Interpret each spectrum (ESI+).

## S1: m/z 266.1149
mass=78.034;height=13 "C5H4N+"
mass=84.044;height=31 "C4H6NO+"
mass=84.081;height=36 "C5H10N+"
mass=86.097;height=21 "C5H12N+"
mass=99.056;height=10 "C4H7N2O+"
mass=110.072;height=17 "C5H8N3+"
mass=120.080;height=21 "C8H10N+"
mass=129.102;height=24 "C6H13N2O+"
mass=144.083;height=27
mass=175.112;height=11
mass=177.093;height=16
mass=190.101;height=23
mass=202.097;height=74 "C11H12N3O+ (CH2O2 + H2O lost)"
mass=203.095;height=9
mass=220.112;height=24
mass=236.106;height=15
mass=248.105;height=55
mass=266.115;height=100 "C12H16N3O4+ (precursor)"
Result: Ion C12H16N3O4+, likely [M+H]+ of C12H15N3O4; structure open. This scan alone may not settle the call. tR 1.1 min.

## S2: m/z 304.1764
mass=84.080;height=100 "C5H10N+"
mass=86.097;height=67 "C5H12N+"
mass=97.031;height=15
mass=98.060;height=23 "C5H8NO+"
mass=110.072;height=48 "C5H8N3+"
mass=120.082;height=15 "C8H10N+"
mass=122.073;height=23 "C8H10O+•"
mass=129.103;height=86 "C6H13N2O+"
mass=130.064;height=21
mass=136.064;height=24 "C7H8N2O+•"
mass=159.092;height=41 "C10H11N2+"
mass=167.094;height=32
mass=178.062;height=20 "C8H8N3O2+"
mass=189.126;height=17 "C11H15N3+•"
mass=200.106;height=29 "C11H12N4+•"
mass=245.130;height=49 "C14H17N2O2+ (CH5N3 lost)"
mass=285.174;height=19
mass=304.177;height=72 "C15H22N5O2+ (precursor)"
Result: [M+H]+ of C15H21N5O2; a weak lead is N=C(N)NCCCC1NC(=O)C(Cc2ccccc2)NC1=O or something close to it. This scan alone may not settle the call. tR 1.1 min.
Ranked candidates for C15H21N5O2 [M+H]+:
  N=C(N)NCCCC1NC(=O)C(Cc2ccccc2)NC1=O 54%
  not listed 46%

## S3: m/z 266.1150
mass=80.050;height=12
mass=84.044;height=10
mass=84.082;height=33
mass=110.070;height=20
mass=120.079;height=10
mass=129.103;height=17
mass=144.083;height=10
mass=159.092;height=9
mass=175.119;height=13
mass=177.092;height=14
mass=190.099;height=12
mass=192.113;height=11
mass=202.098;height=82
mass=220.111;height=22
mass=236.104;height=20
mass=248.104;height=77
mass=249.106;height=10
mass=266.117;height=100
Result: Neutral losses: H2O to 248.104, CH2O to 236.104, CH2O2 + H2O to 202.098. Candidate ion formulas, none certain: C12H16N3O4+ 0.82. Top candidate: [M+H]+ of C12H15N3O4. If C12H16N3O4+: fragment formulas: 248.104 C12H14N3O3+, 236.104 C11H14N3O3+, 202.098 C11H12N3O+, 192.113 C10H14N3O+, 177.092 C11H13O2+, 159.092 C10H11N2+, 129.103 C6H13N2O+, 110.070 C5H8N3+, 84.082 C5H10N+, 84.044 C4H6NO+, 80.050 C5H6N+. tR 1.1 min.

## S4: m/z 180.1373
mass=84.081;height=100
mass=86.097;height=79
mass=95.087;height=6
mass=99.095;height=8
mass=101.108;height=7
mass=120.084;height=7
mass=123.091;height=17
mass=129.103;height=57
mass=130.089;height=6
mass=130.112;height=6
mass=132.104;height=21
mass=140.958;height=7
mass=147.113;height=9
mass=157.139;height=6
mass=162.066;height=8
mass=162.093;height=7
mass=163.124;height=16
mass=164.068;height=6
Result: Fragments with one fitting formula: 86.097 C5H12N+, 84.081 C5H10N+. tR 1.1 min.

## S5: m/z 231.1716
mass=86.097;height=100 "C5H12N+"
mass=87.099;height=6
mass=132.102;height=11 "C6H14NO2+ (C5H9NO lost)"
mass=185.165;height=10 "C10H21N2O+ (CH2O2 lost)"
mass=231.172;height=33 "C11H23N2O3+ (precursor)"
Result: [M+H]+ of C11H22N2O3; a weak lead is H-Ile-Val-OH, CCC(C)C(N)C(=O)NC(C(=O)O)C(C)C or something close to it. Class: Carboxylic acids and derivatives. tR 1.2 min.
Ranked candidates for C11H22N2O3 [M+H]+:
  H-Ile-Val-OH, CCC(C)C(N)C(=O)NC(C(=O)O)C(C)C 50%
  Leucylvaline, CC(C)CC(N)C(=O)NC(C(=O)O)C(C)C 6%
  not listed 44%

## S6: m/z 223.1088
mass=84.082;height=14 "C5H10N+"
mass=86.097;height=10 "C5H12N+"
mass=110.073;height=8
mass=120.081;height=100 "C8H10N+"
mass=121.084;height=16
mass=127.088;height=5
mass=129.103;height=6
mass=131.051;height=6
mass=143.121;height=6
mass=166.086;height=58 "C9H12NO2+ (C2H3NO lost)"
mass=167.090;height=10
mass=177.101;height=18
mass=191.002;height=18
mass=196.975;height=5
mass=207.033;height=23
mass=209.011;height=12
mass=210.015;height=5
mass=223.109;height=13 "C11H15N2O3+ (precursor)"
Result: [M+H]+ of C11H14N2O3; a weak lead is Glycyl-phenylalanine, NCC(=O)NC(Cc1ccccc1)C(=O)O or something close to it. Class: Carboxylic acids and derivatives. This scan alone may not settle the call. tR 1.2 min.
Ranked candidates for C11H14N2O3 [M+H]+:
  Glycyl-phenylalanine, NCC(=O)NC(Cc1ccccc1)C(=O)O 53%
  not listed 47%

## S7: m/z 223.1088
mass=84.081;height=4 "C5H10N+"
mass=86.096;height=10 "C5H12N+"
mass=120.082;height=100 "C8H10N+"
mass=121.083;height=7
mass=162.972;height=4
mass=166.087;height=53 "C9H12NO2+ (C2H3NO lost)"
mass=167.090;height=6
mass=177.103;height=22 "C10H13N2O+ (CH2O2 lost)"
mass=178.105;height=5
mass=191.001;height=13
mass=207.036;height=20
mass=208.035;height=6
mass=209.012;height=11
mass=223.109;height=8 "C11H15N2O3+ (precursor)"
Result: [M+H]+ of C11H14N2O3; a weak lead is Glycyl-phenylalanine, NCC(=O)NC(Cc1ccccc1)C(=O)O or something close to it. Class: Carboxylic acids and derivatives. This scan alone may not settle the call. tR 1.2 min.
Ranked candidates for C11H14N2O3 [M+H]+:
  Glycyl-phenylalanine, NCC(=O)NC(Cc1ccccc1)C(=O)O 53%
  not listed 47%

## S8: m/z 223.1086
mass=86.099;height=6
mass=120.082;height=100 "C8H10N+"
mass=121.087;height=6
mass=129.104;height=6
mass=143.101;height=7
mass=166.088;height=70
mass=167.090;height=8
mass=177.103;height=32 "C10H13N2O+ (CH2O2 lost)"
mass=191.004;height=11
mass=207.037;height=15
mass=209.014;height=9
mass=223.111;height=11 "C11H15N2O3+ (precursor)"
Result: [M+H]+ of C11H14N2O3; a weak lead is Glycyl-phenylalanine, NCC(=O)NC(Cc1ccccc1)C(=O)O or something close to it. Class: Carboxylic acids and derivatives. This scan alone may not settle the call. tR 1.2 min.
Ranked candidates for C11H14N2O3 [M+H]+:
  Glycyl-phenylalanine, NCC(=O)NC(Cc1ccccc1)C(=O)O 53%
  not listed 47%

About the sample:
Sample origin: Paraeggerthella hongkongensis
Mass spectrometer: maXis
Preparation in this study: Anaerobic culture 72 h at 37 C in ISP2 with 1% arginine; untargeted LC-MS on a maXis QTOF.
Method: maXis
Strain: RC22A
Medium: ISP2 with 1% arginine
Time: 72 h
Setting: anaerobic, 37 C
Data set: UCSF E lenta cultures of 30 isolates
